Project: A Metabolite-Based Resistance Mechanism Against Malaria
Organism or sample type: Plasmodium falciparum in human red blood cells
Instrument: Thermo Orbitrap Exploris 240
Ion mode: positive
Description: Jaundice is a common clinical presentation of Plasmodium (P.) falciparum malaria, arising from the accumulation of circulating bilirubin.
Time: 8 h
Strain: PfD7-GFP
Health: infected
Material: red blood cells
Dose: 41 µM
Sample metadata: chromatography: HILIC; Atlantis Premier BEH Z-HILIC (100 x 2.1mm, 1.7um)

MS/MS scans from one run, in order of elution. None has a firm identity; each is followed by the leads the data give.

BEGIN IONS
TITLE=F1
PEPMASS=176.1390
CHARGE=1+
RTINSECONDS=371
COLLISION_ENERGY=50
118.0861 100 C5H12NO2+
45.0334 19 C2H5O+
83.9795 16
96.8844 14
END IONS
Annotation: Ion C7H18N3O2+, likely [M+H]+ of C7H17N3O2; structure open. (p = 0.72) The spectrum may be mixed.

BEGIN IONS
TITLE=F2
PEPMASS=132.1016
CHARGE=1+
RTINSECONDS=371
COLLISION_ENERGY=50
86.0963 100 C5H12N+
69.0698 10 C5H9+
44.0493 8 C2H6N+
132.1021 5 C6H14NO2+ precursor
END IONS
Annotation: [M+H]+ of C6H13NO2; probably Leucine, CC(C)CC(N)C(=O)O or a near isomer. (p = 0.82).
Chance of each structure for C6H13NO2 [M+H]+: Leucine, CC(C)CC(N)C(=O)O: 0.82 | not listed: 0.18

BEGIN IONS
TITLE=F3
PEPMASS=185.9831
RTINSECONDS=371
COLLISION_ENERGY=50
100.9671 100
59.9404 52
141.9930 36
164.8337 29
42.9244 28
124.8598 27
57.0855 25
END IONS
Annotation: Reads as inorganic or metal-containing ion. This scan alone may not settle the call. (p = 0.78)

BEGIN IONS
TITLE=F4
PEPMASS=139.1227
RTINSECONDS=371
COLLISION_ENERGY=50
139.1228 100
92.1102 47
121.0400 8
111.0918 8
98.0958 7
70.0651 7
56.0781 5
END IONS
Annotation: Ion formula C8H15N2+; adduct and structure open. The spectrum may be mixed.

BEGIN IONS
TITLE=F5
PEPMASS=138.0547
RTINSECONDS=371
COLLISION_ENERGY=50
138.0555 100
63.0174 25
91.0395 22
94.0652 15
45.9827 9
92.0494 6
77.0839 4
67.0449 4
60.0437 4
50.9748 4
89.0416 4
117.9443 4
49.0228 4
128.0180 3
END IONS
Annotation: Ion formula C7H8NO2+; adduct and structure open.

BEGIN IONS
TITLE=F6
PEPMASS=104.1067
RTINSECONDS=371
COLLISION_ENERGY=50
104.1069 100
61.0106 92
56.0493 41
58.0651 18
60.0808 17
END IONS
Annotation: Ion formula C5H14NO+; adduct and structure open. The spectrum may be mixed.

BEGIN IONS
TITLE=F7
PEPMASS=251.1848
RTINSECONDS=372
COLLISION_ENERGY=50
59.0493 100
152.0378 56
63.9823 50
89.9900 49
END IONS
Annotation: Best ion formula, uncertain: C12H27O5+. The spectrum may be mixed.

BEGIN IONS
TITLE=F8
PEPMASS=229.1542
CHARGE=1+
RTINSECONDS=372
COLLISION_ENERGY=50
229.1544 100 C11H21N2O3+ precursor
70.0650 55 C4H8N+ pyrrolinium (proline/pyrrolidine immonium)
142.0862 45 C7H12NO2+
60.0807 10 C3H10N+ protonated trimethylamine
58.0650 10 C3H8N+
114.0550 7 C5H8NO2+
124.0758 6 C7H10NO+
114.0912 2 C6H12NO+
59.0730 2
96.0803 2
68.0494 2
170.0805 2
116.0715 1
END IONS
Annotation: [M]+ of C11H21N2O3, probably Tmap, CC(C(=O)N1CCCC1C(=O)[O-])[N+](C)(C)C. (p = 0.70).
Chance of each structure for C11H20N2O3 [M]+: Tmap, CC(C(=O)N1CCCC1C(=O)[O-])[N+](C)(C)C: 0.70 | not listed: 0.30
